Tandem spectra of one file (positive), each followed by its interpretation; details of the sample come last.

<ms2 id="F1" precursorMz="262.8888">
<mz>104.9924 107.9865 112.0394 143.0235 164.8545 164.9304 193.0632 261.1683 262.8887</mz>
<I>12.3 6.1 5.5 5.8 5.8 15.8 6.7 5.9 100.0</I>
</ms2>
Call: Likely inorganic or metal-containing ion. A better scan would help confirm this. Retention time: 1.7 min.

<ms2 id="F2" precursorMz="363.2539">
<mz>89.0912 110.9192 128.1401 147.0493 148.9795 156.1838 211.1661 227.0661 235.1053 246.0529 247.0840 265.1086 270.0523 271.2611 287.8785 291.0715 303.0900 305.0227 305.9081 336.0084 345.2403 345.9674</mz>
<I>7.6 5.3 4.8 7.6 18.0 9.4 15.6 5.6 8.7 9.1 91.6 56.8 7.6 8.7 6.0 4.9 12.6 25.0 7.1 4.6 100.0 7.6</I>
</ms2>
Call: Composition C22H35O4+; not identified further. A better scan would help confirm this. Some main peaks are unassigned, so the spectrum may be mixed. Retention time: 1.8 min.

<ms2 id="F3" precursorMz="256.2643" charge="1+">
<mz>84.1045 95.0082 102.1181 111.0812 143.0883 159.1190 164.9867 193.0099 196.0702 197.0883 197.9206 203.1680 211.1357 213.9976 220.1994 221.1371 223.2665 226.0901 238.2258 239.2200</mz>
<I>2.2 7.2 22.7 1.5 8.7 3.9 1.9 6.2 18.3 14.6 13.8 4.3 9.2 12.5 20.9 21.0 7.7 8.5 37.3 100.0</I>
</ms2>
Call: Ion formula probably C16H34NO+. A better scan would help confirm this. Some main peaks are unassigned, so the spectrum may be mixed. Retention time: 1.9 min.

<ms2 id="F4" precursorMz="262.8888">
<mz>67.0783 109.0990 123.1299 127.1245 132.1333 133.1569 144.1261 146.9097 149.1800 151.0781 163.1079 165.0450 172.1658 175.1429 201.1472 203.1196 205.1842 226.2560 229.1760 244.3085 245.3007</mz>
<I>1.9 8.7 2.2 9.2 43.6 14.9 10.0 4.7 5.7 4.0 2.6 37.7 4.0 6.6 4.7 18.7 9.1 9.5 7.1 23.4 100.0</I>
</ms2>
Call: Likely inorganic or metal-containing ion. A better scan would help confirm this. Retention time: 1.7 min.

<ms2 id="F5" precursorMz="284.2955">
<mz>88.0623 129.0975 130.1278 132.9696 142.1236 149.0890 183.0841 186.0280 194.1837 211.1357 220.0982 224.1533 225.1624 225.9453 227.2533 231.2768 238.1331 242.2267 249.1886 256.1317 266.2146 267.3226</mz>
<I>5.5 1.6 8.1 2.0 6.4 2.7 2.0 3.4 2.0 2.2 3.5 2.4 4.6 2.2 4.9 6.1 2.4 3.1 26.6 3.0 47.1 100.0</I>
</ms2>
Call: Ion formula probably C18H38NO+. Some main peaks are unassigned, so the spectrum may be mixed. Retention time: 1.5 min.

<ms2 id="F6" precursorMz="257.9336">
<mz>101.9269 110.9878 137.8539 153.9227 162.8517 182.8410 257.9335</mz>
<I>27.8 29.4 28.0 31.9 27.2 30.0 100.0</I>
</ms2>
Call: Likely inorganic or metal-containing ion. Retention time: 1.7 min.

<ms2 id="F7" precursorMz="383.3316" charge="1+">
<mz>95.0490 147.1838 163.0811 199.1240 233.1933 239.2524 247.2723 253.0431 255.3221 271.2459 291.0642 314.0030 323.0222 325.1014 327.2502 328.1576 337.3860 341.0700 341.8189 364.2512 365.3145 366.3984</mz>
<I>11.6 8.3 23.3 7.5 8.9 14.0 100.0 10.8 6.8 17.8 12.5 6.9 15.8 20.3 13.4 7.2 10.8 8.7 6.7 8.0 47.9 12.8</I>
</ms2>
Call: Ion formula probably C27H43O+. A better scan would help confirm this. Some main peaks are unassigned, so the spectrum may be mixed. Retention time: 1.6 min.

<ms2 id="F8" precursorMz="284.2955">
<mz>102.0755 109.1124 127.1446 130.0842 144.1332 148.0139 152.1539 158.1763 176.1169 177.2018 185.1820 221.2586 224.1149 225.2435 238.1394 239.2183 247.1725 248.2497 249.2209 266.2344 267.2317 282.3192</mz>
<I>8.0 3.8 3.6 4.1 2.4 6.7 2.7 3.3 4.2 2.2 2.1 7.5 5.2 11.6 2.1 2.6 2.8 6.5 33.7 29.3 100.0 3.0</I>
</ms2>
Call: Ion formula probably C18H38NO+. Some main peaks are unassigned, so the spectrum may be mixed. Retention time: 1.8 min.

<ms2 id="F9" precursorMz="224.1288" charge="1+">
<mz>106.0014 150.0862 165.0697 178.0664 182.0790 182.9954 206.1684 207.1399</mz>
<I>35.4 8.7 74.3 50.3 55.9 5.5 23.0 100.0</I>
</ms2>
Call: Ion formula probably C12H18NO3+. A better scan would help confirm this. Some main peaks are unassigned, so the spectrum may be mixed. Retention time: 1.9 min.

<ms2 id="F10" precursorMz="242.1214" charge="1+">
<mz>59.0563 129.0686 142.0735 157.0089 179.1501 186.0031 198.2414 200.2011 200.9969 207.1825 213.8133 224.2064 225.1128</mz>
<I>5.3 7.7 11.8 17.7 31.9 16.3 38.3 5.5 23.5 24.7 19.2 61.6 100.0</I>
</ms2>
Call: Ion formula probably C12H20NO2S+. A better scan would help confirm this. Some main peaks are unassigned, so the spectrum may be mixed. Retention time: 1.9 min.

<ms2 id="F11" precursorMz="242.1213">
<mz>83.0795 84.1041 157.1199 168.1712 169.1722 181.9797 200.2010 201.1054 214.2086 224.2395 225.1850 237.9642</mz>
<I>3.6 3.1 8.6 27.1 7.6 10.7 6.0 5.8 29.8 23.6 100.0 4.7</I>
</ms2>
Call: Ion formula probably C12H20NO2S+. A better scan would help confirm this. Some main peaks are unassigned, so the spectrum may be mixed. Retention time: 1.5 min.

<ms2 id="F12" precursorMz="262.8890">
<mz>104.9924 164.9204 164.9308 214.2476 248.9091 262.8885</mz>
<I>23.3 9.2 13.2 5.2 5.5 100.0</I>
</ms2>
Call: Likely inorganic or metal-containing ion. A better scan would help confirm this. Retention time: 1.4 min.

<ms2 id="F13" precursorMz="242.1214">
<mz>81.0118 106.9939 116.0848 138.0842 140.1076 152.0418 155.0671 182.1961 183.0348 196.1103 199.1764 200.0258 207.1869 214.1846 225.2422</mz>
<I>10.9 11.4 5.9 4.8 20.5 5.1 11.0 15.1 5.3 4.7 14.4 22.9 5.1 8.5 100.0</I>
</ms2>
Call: Ion formula probably C12H20NO2S+. A better scan would help confirm this. Some main peaks are unassigned, so the spectrum may be mixed. Retention time: 1.7 min.

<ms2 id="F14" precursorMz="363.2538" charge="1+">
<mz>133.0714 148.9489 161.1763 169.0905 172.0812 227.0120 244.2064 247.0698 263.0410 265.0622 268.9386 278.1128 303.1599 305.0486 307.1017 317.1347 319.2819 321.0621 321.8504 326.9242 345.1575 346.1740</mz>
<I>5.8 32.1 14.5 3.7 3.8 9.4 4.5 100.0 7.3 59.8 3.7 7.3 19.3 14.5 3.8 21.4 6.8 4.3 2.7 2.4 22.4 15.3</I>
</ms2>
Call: Ion formula probably C22H35O4+. A better scan would help confirm this. Some main peaks are unassigned, so the spectrum may be mixed. Retention time: 1.6 min.

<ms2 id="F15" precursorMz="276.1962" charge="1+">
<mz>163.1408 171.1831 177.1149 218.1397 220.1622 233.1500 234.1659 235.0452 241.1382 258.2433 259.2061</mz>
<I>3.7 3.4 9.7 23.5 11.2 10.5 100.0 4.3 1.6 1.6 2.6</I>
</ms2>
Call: Ion formula probably C17H26NO2+. A better scan would help confirm this. Some main peaks are unassigned, so the spectrum may be mixed. Retention time: 1.5 min.

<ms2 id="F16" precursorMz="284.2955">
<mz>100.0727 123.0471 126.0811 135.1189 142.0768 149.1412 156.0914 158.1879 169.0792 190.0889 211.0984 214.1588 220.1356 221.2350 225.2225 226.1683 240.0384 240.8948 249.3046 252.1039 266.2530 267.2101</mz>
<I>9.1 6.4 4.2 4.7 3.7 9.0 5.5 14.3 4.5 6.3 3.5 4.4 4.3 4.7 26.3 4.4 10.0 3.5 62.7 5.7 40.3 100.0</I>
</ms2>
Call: Ion formula probably C18H38NO+. Some main peaks are unassigned, so the spectrum may be mixed. Retention time: 1.7 min.

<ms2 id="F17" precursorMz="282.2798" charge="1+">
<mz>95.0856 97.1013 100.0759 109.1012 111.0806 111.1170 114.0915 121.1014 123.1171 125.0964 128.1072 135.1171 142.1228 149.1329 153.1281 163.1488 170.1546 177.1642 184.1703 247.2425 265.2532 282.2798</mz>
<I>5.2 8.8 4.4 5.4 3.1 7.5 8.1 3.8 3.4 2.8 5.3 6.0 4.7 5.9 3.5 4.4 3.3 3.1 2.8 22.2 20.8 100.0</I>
<ann>"C7H11+ (loss of C11H25NO)" "C7H13+ (loss of C11H23NO)" "C5H10NO+ (loss of C13H26)" "C8H13+ (loss of C10H23NO)" "C7H11O+ (loss of C11H25N)" "C8H15+ (loss of C10H21NO)" "C6H12NO+ (loss of C12H24)" "C9H13+ (loss of C9H23NO)" "C9H15+ (loss of C9H21NO)" "C8H13O+ (loss of C10H23N)" "C7H14NO+ (loss of C11H22)" "C10H15+ (loss of C8H21NO)" "C8H16NO+ (loss of C10H20)" "C11H17+ (loss of C7H19NO)" "C10H17O+ (loss of C8H19N)" "" "C10H20NO+ (loss of C8H16)" "" "C11H22NO+ (loss of C7H14)" "C18H31+ (loss of H2O + NH3)" "C18H33O+ (loss of NH3)" "C18H36NO+ precursor"</ann>
</ms2>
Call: A weak lead: FA 18:1 amide, C18H35NO, [M+H]+. Retention time: 1.6 min.

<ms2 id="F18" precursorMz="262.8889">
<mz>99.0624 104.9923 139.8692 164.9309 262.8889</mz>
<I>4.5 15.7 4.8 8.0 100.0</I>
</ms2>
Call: Likely inorganic or metal-containing ion. A better scan would help confirm this. Retention time: 1.9 min.

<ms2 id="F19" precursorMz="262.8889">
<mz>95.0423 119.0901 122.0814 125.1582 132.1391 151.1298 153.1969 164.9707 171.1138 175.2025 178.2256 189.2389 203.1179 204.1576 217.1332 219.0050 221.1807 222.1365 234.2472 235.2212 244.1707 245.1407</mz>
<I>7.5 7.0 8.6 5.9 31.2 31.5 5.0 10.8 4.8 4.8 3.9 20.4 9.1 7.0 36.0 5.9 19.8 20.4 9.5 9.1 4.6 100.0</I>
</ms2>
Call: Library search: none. No confident formula. Retention time: 1.6 min.

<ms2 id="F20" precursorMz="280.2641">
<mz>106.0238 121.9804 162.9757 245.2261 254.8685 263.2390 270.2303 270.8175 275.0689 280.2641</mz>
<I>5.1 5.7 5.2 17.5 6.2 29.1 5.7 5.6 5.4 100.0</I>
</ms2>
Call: Ion formula probably C18H34NO+. Retention time: 1.8 min.

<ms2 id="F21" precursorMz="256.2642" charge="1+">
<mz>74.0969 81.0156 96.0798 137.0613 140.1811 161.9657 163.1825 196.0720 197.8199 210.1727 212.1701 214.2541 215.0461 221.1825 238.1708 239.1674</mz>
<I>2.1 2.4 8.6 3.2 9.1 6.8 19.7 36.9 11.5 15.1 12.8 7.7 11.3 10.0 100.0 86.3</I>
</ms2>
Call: Ion formula probably C16H34NO+. A better scan would help confirm this. Some main peaks are unassigned, so the spectrum may be mixed. Retention time: 1.5 min.

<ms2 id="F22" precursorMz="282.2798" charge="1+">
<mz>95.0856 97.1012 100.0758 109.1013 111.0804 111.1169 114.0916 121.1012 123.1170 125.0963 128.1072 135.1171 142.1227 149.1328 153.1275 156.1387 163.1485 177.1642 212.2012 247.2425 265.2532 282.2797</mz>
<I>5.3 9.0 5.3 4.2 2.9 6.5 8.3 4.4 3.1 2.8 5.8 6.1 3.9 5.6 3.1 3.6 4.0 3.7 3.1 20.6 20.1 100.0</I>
<ann>"C7H11+ (loss of C11H25NO)" "C7H13+ (loss of C11H23NO)" "C5H10NO+ (loss of C13H26)" "C8H13+ (loss of C10H23NO)" "C7H11O+ (loss of C11H25N)" "C8H15+ (loss of C10H21NO)" "C6H12NO+ (loss of C12H24)" "C9H13+ (loss of C9H23NO)" "C9H15+ (loss of C9H21NO)" "C8H13O+ (loss of C10H23N)" "C7H14NO+ (loss of C11H22)" "C10H15+ (loss of C8H21NO)" "C8H16NO+ (loss of C10H20)" "C11H17+ (loss of C7H19NO)" "C10H17O+ (loss of C8H19N)" "C9H18NO+ (loss of C9H18)" "" "" "C13H26NO+ (loss of C5H10)" "C18H31+ (loss of H2O + NH3)" "C18H33O+ (loss of NH3)" "C18H36NO+ precursor"</ann>
</ms2>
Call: A weak lead: FA 18:1 amide, C18H35NO, [M+H]+. Retention time: 1.5 min.

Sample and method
Organism: Homo sapiens
Instrument: LTQ Orbitrap Velos
Sample metadata: strain: HEK293T-ACE2; material: cells; treatment: mock infection
Project: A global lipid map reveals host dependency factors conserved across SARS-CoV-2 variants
